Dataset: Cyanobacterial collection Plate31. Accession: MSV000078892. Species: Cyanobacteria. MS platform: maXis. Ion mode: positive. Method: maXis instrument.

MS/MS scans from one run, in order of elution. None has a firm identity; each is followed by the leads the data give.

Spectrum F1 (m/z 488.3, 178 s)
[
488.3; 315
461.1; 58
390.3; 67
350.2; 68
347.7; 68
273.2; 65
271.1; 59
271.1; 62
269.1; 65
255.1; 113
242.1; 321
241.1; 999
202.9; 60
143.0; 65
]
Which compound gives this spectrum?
Tentative composition C26H43NNaO6+. A better scan would help confirm this.

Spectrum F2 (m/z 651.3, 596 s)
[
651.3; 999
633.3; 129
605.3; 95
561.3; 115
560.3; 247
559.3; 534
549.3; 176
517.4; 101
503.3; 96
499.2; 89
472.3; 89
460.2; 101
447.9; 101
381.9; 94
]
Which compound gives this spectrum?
Tentative composition C38H43N4O6+.
Ranked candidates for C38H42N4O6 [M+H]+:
  COC(=O)CCc1c(C)c2cc3nc(cc4nc(cc5[nH]c(cc1[nH]2)c(CCC(=O)OC)c5C)C(C(C)C=O)=C4C)C(C(C)C=O)=C3C: 0.07
  COC(=O)CCC1=C(C)c2cc3[nH]c(cc4[nH]c(cc5nc(cc1n2)C(CCC(=O)OC)=C5C)c(C(C)C=O)c4C)c(C(C)C=O)c3C: 0.07
  COC(=O)CCc1c(C)c2cc3nc(cc4nc(cc5[nH]c(cc1[nH]2)c(CCC(=O)OC)c5C)C(CC1CO1)=C4C)C(CC1CO1)=C3C: 0.06
  COC(=O)CCC1=C(C)c2cc3[nH]c(cc4nc(cc5[nH]c(cc1n2)c(CCC(=O)OC)c5C)C(C(C)C=O)=C4C)c(C(C)C=O)c3C: 0.05
  COC(=O)CCc1c(C)c2cc3nc(cc4nc(cc5[nH]c(cc1[nH]2)c(CCC(=O)OC)c5C)C(CC(C)=O)=C4C)C(CC(C)=O)=C3C: 0.04
  other: 0.71

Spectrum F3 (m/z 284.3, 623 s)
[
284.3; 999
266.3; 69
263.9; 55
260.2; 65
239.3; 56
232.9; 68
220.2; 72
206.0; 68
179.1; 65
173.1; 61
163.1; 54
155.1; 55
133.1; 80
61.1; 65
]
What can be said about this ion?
Tentative composition C18H38NO+. A better scan would help confirm this.

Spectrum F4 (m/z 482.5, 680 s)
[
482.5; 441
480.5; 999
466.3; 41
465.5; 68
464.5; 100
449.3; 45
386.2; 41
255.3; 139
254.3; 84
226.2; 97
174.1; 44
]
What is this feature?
Likely inorganic or metal-containing ion. A better scan would help confirm this.

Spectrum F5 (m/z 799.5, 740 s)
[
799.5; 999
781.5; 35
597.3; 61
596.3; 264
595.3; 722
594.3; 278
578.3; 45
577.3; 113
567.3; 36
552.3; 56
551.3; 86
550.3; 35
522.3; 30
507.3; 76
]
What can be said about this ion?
Tentative composition C51H67N4O4+. Class: Tetrapyrroles and derivatives.
Ranked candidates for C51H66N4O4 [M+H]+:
  CCCC1=C(C)C2=NC1=CC1=C(CC)C3=C(O)CC(=C4NC(=C(C)C5=NC(=C2)C(C(C)O)=C5C)C(C)C4CCC(=O)OCC=C(C)CCC=C(C)CCC=C(C)C)C3=N1: 0.33
  CCC1=C2C=C3N=C(C=C4N=C(C=C5NC(=C6CC(O)=C1C6=N2)C(CCC(=O)OCC=C(C)CCC=C(C)CCC=C(C)C)C5C)C(C)=C4C(C)O)C(C)=C3CC(C)C: 0.17
  CC(C)=CCCC(C)=CCCC(C)=CCOC(=O)CCC1C2=C3CC(O)=C4C3=NC(=C4C)C=C3N=C(C=C4N=C(C(C)=C4C(C)O)C(C)=C(N2)C1C)C(C)=C3CC(C)C: 0.10
  other: 0.40
